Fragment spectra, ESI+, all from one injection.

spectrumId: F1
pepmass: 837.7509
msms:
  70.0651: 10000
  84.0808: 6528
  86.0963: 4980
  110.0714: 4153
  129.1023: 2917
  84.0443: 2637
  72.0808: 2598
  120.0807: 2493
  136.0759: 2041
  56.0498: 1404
By mass alone: 136.0759 C8H10NO+, 110.0714 C5H8N3+, 86.0963 C5H12N+, 84.0808 C5H10N+, 84.0443 C4H6NO+, 72.0808 C4H10N+, 70.0651 C4H8N+, 56.0498 C3H6N+. Possible markers: 136.0759 (tyrosine immonium), 110.0714 (histidine immonium), 86.0963 (leucine or isoleucine immonium). It comes off at 5.0 min.

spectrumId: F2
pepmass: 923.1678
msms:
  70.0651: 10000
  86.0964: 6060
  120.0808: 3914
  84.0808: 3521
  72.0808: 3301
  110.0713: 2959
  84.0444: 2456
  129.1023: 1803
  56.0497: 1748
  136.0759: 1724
By mass alone: 136.0759 C8H10NO+, 110.0713 C5H8N3+, 86.0964 C5H12N+, 84.0808 C5H10N+, 84.0444 C4H6NO+, 72.0808 C4H10N+, 70.0651 C4H8N+, 56.0497 C3H6N+. Possible markers: 136.0759 (tyrosine immonium), 110.0713 (histidine immonium), 86.0964 (leucine or isoleucine immonium). It comes off at 5.0 min.

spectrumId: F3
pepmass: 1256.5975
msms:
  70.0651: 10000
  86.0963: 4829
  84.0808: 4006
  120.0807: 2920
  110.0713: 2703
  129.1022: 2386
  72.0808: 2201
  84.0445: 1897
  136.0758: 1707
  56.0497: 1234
By mass alone: 136.0758 C8H10NO+, 110.0713 C5H8N3+, 86.0963 C5H12N+, 84.0808 C5H10N+, 84.0445 C4H6NO+, 72.0808 C4H10N+, 70.0651 C4H8N+, 56.0497 C3H6N+. Possible markers: 136.0758 (tyrosine immonium), 110.0713 (histidine immonium), 86.0963 (leucine or isoleucine immonium). It comes off at 5.0 min.

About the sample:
Source: Mus musculus
Instrument: Q Exactive
Sample: extract: 70% methanol; material: liver
Title: BAAT knockout mouse metabolome
Accession: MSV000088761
